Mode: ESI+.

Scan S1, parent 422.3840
picco 57.0704: 208 [C4H9+]
picco 71.0859: 244 [C5H11+]
picco 85.1014: 143 [C6H13+]
picco 89.0599: 1000
picco 90.0631: 44
picco 91.8917: 62
picco 97.1014: 54 [C7H13+]
picco 101.8729: 35
picco 107.0706: 52 [C4H11O3+]
picco 107.8545: 33
picco 127.1118: 39
picco 133.0860: 519
picco 149.0232: 45
picco 153.8796: 37
picco 177.1124: 105
picco 195.1229: 382 [C8H19O5+]
picco 196.1263: 64
picco 208.8999: 37
picco 210.8130: 39
picco 239.1496: 181
picco 405.3589: 167 [C23H49O5+ (NH3 lost)]
picco 407.5018: 40
What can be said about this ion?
Tentatively 2-[2-[2-(2-pentadecoxyethoxy)ethoxy]ethoxy]ethanol, CCCCCCCCCCCCCCCOCCOCCOCCOCCO or a related isomer (C23H48O5, [M+NH4]+). Class: Organooxygen compounds. Elutes at 6.8 min.
Possible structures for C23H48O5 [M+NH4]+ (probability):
  2-[2-[2-(2-pentadecoxyethoxy)ethoxy]ethoxy]ethanol, CCCCCCCCCCCCCCCOCCOCCOCCOCCO (0.69)
  other (0.31)

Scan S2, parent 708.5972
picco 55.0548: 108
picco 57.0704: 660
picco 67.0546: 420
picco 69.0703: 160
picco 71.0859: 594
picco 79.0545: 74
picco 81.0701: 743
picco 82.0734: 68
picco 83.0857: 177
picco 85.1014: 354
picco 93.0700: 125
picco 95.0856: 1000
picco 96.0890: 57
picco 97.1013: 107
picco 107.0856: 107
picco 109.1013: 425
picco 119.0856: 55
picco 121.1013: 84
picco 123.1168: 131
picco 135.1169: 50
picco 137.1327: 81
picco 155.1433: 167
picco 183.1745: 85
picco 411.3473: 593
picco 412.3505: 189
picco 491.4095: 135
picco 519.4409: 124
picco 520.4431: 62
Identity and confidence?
Low-mass fragments fit 155.1433 C10H19O+, 137.1327 C10H17+, 135.1169 C10H15+, 123.1168 C9H15+, 121.1013 C9H13+, 119.0856 C9H11+, 109.1013 C8H13+, 107.0856 C8H11+, 97.1013 C7H13+, 95.0856 C7H11+, 93.0700 C7H9+, 85.1014 C6H13+, 83.0857 C6H11+, 81.0701 C6H9+, 79.0545 C6H7+, 71.0859 C5H11+, 69.0703 C5H9+, 67.0546 C5H7+, 57.0704 C4H9+. Tentative formulas, best first: C43H82NO4S+ (score 0.16, explains 93%). Elutes at 7.5 min.

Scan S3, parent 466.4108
picco 55.0547: 45 [C4H7+]
picco 57.0705: 205 [C4H9+]
picco 67.0546: 56 [C5H7+]
picco 71.0859: 162 [C5H11+]
picco 82.0173: 48
picco 85.1014: 178 [C6H13+]
picco 88.0180: 50
picco 89.0599: 1000
picco 95.0858: 50 [C7H11+]
picco 124.8419: 51
picco 133.0861: 705
picco 177.1124: 118
picco 195.1234: 57 [C8H19O5+]
picco 239.1493: 232 [C10H23O6+]
picco 270.3240: 66
picco 283.1753: 103
picco 346.4291: 57
picco 449.3834: 102 [C25H53O6+ (NH3 lost)]
Annotation?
Tentatively CCCCCCCCCCCCCCCOCCOCCOCCOCCOCCO or a related isomer (C25H52O6, [M+NH4]+). Class: Organooxygen compounds. Elutes at 6.8 min.
Possible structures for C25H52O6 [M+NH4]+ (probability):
  CCCCCCCCCCCCCCCOCCOCCOCCOCCOCCO (0.54)
  other (0.46)

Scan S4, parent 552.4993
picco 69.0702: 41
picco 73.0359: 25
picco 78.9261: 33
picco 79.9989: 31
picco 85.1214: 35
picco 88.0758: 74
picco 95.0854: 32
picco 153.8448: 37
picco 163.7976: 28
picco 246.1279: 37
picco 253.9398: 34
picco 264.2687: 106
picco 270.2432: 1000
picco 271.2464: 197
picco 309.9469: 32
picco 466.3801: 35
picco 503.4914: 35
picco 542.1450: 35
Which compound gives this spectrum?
Tentative formulas, best first: C34H66NO4+ (score 0.64, explains 47%). If C34H66NO4+: fragments: 270.2432 C16H32NO2+, 264.2687 C18H34N+, 88.0758 C4H10NO+, 69.0702 C5H9+. Elutes at 7.2 min.

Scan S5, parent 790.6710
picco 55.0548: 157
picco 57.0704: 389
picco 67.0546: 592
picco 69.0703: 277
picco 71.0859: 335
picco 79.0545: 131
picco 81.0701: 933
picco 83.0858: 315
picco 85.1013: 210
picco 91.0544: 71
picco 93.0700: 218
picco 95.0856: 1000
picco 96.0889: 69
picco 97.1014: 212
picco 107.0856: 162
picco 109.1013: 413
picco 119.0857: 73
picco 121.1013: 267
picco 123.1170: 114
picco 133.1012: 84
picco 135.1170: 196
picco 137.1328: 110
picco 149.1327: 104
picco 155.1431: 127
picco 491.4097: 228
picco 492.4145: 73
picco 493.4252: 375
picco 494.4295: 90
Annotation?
Low-mass fragments fit 155.1431 C10H19O+, 149.1327 C11H17+, 137.1328 C10H17+, 135.1170 C10H15+, 133.1012 C10H13+, 123.1170 C9H15+, 121.1013 C9H13+, 119.0857 C9H11+, 109.1013 C8H13+, 107.0856 C8H11+, 97.1014 C7H13+, 95.0856 C7H11+, 93.0700 C7H9+, 91.0544 C7H7+, 85.1013 C6H13+, 83.0858 C6H11+, 81.0701 C6H9+, 79.0545 C6H7+, 71.0859 C5H11+, 69.0703 C5H9+, 67.0546 C5H7+, 57.0704 C4H9+, 55.0548 C4H7+. Elutes at 8.1 min.

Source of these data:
Organism: Homo sapiens
Mass spectrometer: Q Exactive
Study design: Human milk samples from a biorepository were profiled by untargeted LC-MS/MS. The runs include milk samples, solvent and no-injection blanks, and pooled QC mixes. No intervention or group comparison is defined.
Sample metadata: material: human milk
Accession: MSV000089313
